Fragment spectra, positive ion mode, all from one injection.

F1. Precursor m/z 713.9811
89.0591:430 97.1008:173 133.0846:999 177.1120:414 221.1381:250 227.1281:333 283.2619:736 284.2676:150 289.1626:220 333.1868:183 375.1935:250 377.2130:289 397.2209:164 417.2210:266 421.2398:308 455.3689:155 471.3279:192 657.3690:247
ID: Small ions: 97.1008 C7H13+, 89.0591 C4H9O2+. No formula scored well. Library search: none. tR 7.5 min.

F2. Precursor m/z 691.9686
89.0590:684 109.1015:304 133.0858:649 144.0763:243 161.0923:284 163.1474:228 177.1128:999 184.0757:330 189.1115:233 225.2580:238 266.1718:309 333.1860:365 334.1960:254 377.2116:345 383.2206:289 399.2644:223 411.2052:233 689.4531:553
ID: Small ions: 163.1474 C12H19+, 144.0763 C5H10N3O2+, 109.1015 C8H13+, 89.0590 C4H9O2+. No formula scored well. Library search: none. tR 7.5 min.

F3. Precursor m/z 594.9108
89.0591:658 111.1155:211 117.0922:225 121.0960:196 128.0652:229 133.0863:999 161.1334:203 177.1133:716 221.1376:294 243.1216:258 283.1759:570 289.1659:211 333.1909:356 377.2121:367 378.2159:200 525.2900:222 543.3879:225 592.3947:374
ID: Small ions: 161.1334 C12H17+, 133.0863 C6H13O3+, 89.0591 C4H9O2+. No formula scored well. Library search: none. tR 7.7 min.

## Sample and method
Organism or sample type: Homo sapiens
Instrument: maXis
Study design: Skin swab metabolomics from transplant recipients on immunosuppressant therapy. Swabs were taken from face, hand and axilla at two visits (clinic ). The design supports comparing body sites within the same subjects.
Side: Right
Clinical group: transplant recipients, chronic illness
Treatment: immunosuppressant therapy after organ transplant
Extract: methanol 100%
Method: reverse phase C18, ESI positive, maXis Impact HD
Material: hand skin swab
Time: lab visit
Dataset: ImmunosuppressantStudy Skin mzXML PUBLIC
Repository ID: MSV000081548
